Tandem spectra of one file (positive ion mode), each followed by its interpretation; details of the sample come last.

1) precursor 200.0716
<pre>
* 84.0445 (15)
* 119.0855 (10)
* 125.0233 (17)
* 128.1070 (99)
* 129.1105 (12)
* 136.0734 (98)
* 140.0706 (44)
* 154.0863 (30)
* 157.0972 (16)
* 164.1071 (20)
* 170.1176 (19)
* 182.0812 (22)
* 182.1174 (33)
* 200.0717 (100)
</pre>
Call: The ion is C7H15NNaO2S+. This ion alone may not settle the call. RT = 0.6 min

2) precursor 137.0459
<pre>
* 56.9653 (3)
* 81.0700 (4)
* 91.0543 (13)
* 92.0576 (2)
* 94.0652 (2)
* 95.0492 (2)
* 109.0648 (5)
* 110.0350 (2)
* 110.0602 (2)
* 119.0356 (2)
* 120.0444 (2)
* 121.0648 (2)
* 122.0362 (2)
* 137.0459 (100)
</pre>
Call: Ion C5H5N4O+, likely [M+H]+ of C5H4N4O; structure open. RT = 0.6 min

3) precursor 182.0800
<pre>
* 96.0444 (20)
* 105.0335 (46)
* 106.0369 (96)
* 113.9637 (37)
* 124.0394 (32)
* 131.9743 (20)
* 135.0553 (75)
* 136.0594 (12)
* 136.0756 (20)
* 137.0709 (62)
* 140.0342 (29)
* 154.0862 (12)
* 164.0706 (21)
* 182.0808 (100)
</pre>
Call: Tentative composition C9H12NO3+. A better scan would help confirm this. RT = 0.6 min

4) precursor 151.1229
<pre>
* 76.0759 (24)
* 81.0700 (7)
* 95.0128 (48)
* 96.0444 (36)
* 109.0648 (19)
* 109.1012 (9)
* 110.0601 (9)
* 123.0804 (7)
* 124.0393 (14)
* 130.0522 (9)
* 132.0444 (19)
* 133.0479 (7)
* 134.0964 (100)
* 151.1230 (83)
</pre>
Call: Tentative composition C9H15N2+. RT = 0.6 min

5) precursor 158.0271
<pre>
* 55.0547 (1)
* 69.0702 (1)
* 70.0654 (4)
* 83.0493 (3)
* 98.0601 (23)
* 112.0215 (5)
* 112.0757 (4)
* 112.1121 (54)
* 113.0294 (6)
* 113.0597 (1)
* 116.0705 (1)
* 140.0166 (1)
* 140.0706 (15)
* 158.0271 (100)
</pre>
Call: Tentative composition C6H8NO2S+. The call may need more than this one scan. RT = 0.6 min

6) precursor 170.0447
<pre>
* 79.0544 (2)
* 81.0700 (3)
* 94.0288 (15) = C5H4NO+ (C2H4O3 lost)
* 95.0128 (100) = C5H3O2+ from *C(=O)c1ccco1
* 96.0160 (2)
* 100.0757 (7)
* 109.0760 (3)
* 111.0441 (3)
* 124.0393 (41) = C6H6NO2+ (CH2O2 lost)
* 124.0756 (3)
* 124.0868 (5)
* 125.0595 (2)
* 152.0342 (4)
* 152.0707 (2)
</pre>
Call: [M+H]+ of C7H7NO4, probably N-(2-furoyl)glycine, O=C(O)CNC(=O)c1ccco1. Likely class: Carboxylic acids and derivatives. Estimated probability 0.80. RT = 0.6 min.
Candidates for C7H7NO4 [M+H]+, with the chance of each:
0.80 N-(2-furoyl)glycine, O=C(O)CNC(=O)c1ccco1
0.20 not listed

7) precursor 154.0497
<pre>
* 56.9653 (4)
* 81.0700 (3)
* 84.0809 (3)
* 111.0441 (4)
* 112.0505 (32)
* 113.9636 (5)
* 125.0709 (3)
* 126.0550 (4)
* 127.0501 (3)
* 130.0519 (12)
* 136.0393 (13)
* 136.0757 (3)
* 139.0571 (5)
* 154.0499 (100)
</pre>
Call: Ion C7H8NO3+, likely [M+H]+ of C7H7NO3; structure open. RT = 0.6 min

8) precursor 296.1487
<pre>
* 60.0812 (12) = C3H10N+
* 70.0290 (3)
* 85.0285 (100) = C4H5O2+
* 100.0757 (28) = C5H10NO+ (C10H12O4 lost)
* 107.0491 (10) = C7H7O+ (C8H15NO4 lost)
* 123.0792 (7)
* 136.0757 (8) = C8H10NO+ (C7H12O4 lost)
* 144.1019 (3)
* 165.0546 (4) = C9H9O3+ (C6H13NO2 lost)
* 169.1336 (13)
* 182.0812 (4)
* 237.0753 (9) = C12H13O5+ (C3H9N lost)
* 251.1024 (5)
* 296.1486 (40) = precursor
</pre>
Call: Ion C15H22NO5+, likely [M+H]+ of C15H21NO5; structure open. Estimated probability 0.84. RT = 0.6 min.
Candidates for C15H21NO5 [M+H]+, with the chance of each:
0.26 4-hydroxyphenylacetoylcarnitine, C[N+](C)(C)CC(CC(=O)[O-])OC(=O)Cc1ccc(O)cc1
0.74 not listed

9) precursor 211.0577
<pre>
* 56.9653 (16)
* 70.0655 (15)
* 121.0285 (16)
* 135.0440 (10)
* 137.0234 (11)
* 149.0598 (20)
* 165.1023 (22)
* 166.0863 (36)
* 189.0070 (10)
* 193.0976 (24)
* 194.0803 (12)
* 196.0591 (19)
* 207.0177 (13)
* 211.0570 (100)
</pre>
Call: No confident formula. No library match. RT = 0.6 min

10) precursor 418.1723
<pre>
* 86.0965 (6) = C5H12N+
* 110.0713 (43) = C5H8N3+
* 122.0713 (7) = C6H8N3+
* 156.0769 (100) = C6H10N3O2+
* 164.0819 (39) = C8H10N3O+
* 207.0879 (14) = C9H11N4O2+
* 208.0718 (15) = C9H10N3O3+
* 225.0984 (53) = C9H13N4O3+ (C10H11NO3 lost)
* 235.0826 (22) = C10H11N4O3+ (C9H13NO3 lost)
* 236.0662 (11) = C10H10N3O4+ (C9H14N2O2 lost)
* 253.0931 (16) = C10H13N4O4+ (C9H11NO2 lost)
* 303.1445 (9) = C15H19N4O3+ (C4H5NO3 lost)
* 400.1617 (22) = C19H22N5O5+ (H2O lost)
* 418.1736 (14) = precursor
</pre>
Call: [M+H]+ of C19H23N5O6; a weak lead is NC(CC(=O)O)C(=O)NC(Cc1cnc[nH]1)C(=O)NC(Cc1ccccc1)C(=O)O or something close to it. Estimated probability 0.52. RT = 0.6 min.
Candidates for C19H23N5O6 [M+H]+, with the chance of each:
0.26 NC(CC(=O)O)C(=O)NC(Cc1cnc[nH]1)C(=O)NC(Cc1ccccc1)C(=O)O
0.74 not listed

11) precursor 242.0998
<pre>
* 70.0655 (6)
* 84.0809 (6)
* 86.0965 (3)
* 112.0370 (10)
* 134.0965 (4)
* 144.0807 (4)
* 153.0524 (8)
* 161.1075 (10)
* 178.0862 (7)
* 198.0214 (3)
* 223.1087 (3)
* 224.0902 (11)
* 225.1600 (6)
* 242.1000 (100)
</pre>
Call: [M+Na]+ of C9H17NO5; best candidate, uncertain: pantothenic acid, CC(C)(CO)C(O)C(=O)NCCC(=O)O. RT = 0.6 min

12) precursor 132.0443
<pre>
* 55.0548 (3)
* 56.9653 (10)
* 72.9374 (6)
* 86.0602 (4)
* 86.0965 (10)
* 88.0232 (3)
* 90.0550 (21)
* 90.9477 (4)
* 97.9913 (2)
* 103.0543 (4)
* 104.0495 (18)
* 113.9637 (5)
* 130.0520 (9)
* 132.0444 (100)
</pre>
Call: Tentative composition C8H6NO+. Possibly formed in the source. RT = 0.7 min

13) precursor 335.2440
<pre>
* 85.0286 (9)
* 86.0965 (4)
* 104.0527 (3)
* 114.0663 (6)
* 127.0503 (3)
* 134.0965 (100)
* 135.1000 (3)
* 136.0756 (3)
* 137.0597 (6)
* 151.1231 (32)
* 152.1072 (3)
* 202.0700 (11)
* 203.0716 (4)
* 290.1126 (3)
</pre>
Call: Low-mass fragments fit 151.1231 C9H15N2+, 134.0965 C9H12N+, 85.0286 C4H5O2+. Candidate ion formulas, none certain: C18H31N4O2+, score 0.15. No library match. RT = 0.7 min

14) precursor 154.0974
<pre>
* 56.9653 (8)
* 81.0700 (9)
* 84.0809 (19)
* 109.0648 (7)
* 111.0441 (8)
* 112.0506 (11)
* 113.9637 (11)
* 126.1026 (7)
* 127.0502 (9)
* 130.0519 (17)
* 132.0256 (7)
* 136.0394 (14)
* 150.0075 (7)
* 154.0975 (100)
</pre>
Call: Ion C7H12N3O+, likely [M+H]+ of C7H11N3O; structure open. RT = 0.7 min

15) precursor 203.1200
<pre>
* 70.0655 (7) = C4H8N+ (C8H7NO lost)
* 86.0965 (8)
* 100.0758 (16) = C5H10NO+ (C7H5N lost)
* 101.0598 (11)
* 111.0441 (15)
* 126.0550 (17)
* 129.0547 (12)
* 132.0445 (13) = C8H6NO+ (C4H9N lost)
* 144.0657 (22)
* 156.1384 (8)
* 160.0759 (14) = C10H10NO+ (C2H5N lost)
* 174.0915 (46) = C11H12NO+ (CH3N lost)
* 186.0914 (100) = C12H12NO+ (NH3 lost)
* 203.1180 (12) = precursor
</pre>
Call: Ion C12H15N2O+, likely [M+H]+ of C12H14N2O; structure open. Estimated probability 0.80. RT = 0.7 min

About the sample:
Sample origin: Homo sapiens
Mass spectrometer: Q Exactive
Method: C18 positive ESI, Q Exactive
Clinical group: healthy
Material: urine
Extract: methanol
Data set: Amerindians UrbanizationGradient
